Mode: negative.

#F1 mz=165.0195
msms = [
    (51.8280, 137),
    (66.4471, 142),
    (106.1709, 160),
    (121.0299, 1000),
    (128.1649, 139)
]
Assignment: Ion C8H5O4-, likely [M-H]- of C8H6O4; structure open. A better scan would help confirm this. tR 931 s. CE 77.
Peaks:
  121.0299 = C7H5O2- (loss of CO2)

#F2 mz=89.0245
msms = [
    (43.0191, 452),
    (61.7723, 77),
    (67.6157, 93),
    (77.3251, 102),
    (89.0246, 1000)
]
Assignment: Composition C3H5O3-; not identified further. A better scan would help confirm this. tR 930 s. CE 77.
Peaks:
  89.0246 = C3H5O3- precursor
  43.0191 = C2H3O- (loss of CH2O2)

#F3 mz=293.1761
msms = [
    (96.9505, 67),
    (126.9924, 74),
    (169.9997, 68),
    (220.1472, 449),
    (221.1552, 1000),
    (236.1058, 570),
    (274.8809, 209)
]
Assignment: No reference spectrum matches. Tentative formulas, best first: C17H25O4- 0.86. tR 926 s. CE 77.

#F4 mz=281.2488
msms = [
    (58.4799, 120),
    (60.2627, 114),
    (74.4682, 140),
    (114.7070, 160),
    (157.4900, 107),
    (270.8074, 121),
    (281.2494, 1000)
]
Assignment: Composition C18H33O2-; not identified further. A better scan would help confirm this. tR 927 s. CE 77.

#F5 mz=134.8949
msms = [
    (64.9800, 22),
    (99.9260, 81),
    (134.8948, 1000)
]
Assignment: Reads as inorganic or metal-containing ion. A better scan would help confirm this. tR 932 s. CE 77.

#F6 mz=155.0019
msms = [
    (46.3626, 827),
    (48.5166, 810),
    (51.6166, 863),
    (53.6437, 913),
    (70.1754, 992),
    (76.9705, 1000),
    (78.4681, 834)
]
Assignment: Composition C3H7O5S-; not identified further. A better scan would help confirm this. tR 928 s. CE 77.

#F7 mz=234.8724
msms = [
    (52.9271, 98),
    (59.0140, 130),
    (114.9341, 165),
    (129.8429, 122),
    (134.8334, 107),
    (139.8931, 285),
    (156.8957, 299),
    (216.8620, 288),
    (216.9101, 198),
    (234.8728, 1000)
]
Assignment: Reads as inorganic or metal-containing ion. tR 929 s. CE 77.

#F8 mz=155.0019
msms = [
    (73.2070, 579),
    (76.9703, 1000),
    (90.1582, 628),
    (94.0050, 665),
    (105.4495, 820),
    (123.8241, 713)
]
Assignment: Tentative composition C3H7O5S-. A better scan would help confirm this. tR 932 s. CE 77.

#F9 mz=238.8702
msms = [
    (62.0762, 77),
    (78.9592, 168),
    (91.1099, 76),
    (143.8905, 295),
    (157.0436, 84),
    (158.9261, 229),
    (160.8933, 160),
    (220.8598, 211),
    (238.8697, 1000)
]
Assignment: Reads as inorganic or metal-containing ion. tR 927 s. CE 77.

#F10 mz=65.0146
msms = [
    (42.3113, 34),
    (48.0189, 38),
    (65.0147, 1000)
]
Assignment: Composition C3HN2-; not identified further. A better scan would help confirm this. tR 929 s. CE 77.

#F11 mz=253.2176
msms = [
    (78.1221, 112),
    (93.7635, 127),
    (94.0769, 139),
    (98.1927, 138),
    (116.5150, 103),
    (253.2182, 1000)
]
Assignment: Composition C16H29O2-; not identified further. A better scan would help confirm this. tR 929 s. CE 77.

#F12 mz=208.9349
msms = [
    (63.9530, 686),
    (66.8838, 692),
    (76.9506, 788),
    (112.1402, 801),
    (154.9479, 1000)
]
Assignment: Tentative composition C2H6ClO5S2-. Another ion of the same compound would help confirm this. Much of the strong signal is not assigned to this ion. tR 930 s. CE 77.

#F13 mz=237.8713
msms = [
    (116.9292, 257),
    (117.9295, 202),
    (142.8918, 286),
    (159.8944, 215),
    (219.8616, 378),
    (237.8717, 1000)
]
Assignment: Reads as inorganic or metal-containing ion. tR 928 s. CE 77.

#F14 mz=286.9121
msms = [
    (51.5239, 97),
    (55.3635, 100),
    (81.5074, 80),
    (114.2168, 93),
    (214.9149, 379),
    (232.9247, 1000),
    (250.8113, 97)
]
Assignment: Reads as inorganic or metal-containing ion. A better scan would help confirm this. tR 932 s. CE 77.

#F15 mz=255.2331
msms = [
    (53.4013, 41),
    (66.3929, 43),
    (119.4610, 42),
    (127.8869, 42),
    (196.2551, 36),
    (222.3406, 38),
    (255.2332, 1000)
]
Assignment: Composition C16H31O2-; not identified further. A better scan would help confirm this. tR 928 s. CE 77.

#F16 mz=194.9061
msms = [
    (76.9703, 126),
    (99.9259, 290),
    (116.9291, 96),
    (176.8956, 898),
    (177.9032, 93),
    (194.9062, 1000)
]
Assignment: Reads as inorganic or metal-containing ion. tR 929 s. CE 77.

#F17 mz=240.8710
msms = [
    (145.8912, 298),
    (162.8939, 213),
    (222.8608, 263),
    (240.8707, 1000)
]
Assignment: Reads as inorganic or metal-containing ion. A better scan would help confirm this. tR 929 s. CE 77.

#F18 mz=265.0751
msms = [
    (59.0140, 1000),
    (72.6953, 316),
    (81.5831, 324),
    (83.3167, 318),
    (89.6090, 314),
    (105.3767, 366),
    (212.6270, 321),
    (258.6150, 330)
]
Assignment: Composition C10H17O6S-; not identified further. A better scan would help confirm this. Much of the strong signal is not assigned to this ion. tR 930 s. CE 77.

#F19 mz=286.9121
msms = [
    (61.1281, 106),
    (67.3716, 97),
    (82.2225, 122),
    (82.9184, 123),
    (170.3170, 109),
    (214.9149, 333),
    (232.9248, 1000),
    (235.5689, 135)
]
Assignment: Reads as inorganic or metal-containing ion. A better scan would help confirm this. tR 928 s. CE 77.

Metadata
Organism: Escherichia coli
Acquired on: Thermo Orbitrap Exploris 240
Preparation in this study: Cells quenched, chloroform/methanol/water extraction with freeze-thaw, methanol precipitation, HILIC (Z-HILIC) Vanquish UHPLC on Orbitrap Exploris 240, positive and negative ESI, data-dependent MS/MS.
Material: bacterial cell pellet
Dose: 4x MIC
Time: 0 h
Strain: clinical isolate
Study: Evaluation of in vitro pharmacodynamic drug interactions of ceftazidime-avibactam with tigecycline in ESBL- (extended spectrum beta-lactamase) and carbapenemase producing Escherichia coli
